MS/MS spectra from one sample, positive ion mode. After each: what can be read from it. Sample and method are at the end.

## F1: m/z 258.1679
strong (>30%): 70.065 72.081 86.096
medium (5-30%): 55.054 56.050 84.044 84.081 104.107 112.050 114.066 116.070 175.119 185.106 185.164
Low-mass fragments fit 116.070 C5H10NO2+, 104.107 C5H14NO+, 86.096 C5H12N+, 84.081 C5H10N+, 84.044 C4H6NO+, 72.081 C4H10N+, 70.065 C4H8N+, 56.050 C3H6N+, 55.054 C4H7+. Possible markers: 104.107 (choline), 86.096 (leucine or isoleucine immonium), 70.065 (proline immonium). No formula scored well. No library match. Retention 1.1 min.

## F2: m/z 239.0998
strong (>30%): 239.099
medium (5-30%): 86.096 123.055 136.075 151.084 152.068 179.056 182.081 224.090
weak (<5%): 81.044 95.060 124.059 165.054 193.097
Ion C9H16N2NaO4+, likely [M+Na]+ of C9H16N2O4; structure open. Likely class: Carboxylic acids and derivatives. Another ion of the same compound would help confirm this. Estimated probability 0.86. Retention 1.1 min.
Peak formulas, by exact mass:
- 239.099 precursor
- 182.081 C9H12NO3+ (loss of H4NNaO)
- 165.054 C9H9O3+ (loss of H7N2NaO)
- 152.068 C6H11NNaO2+ (loss of C3H5NO2)
- 151.084 C6H12N2NaO+ (loss of C3H4O3)
- 136.075 C8H10NO+
- 123.055 C6H7N2O+
- 95.060 C5H7N2+
- 86.096 C5H12N+
- 81.044 C4H5N2+

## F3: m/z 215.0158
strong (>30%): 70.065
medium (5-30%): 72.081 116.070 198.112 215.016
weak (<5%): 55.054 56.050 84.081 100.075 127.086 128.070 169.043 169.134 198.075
No formula scored well. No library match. Retention 1.1 min.

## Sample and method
Sample origin: Mus musculus
Mass spectrometer: Q Exactive
Extract: 70% methanol
Material: feces
Genotype: heterozygous Baat knockout
Study: BAAT knockout mouse metabolome
Tags: Mouse, bile acid, BAAT
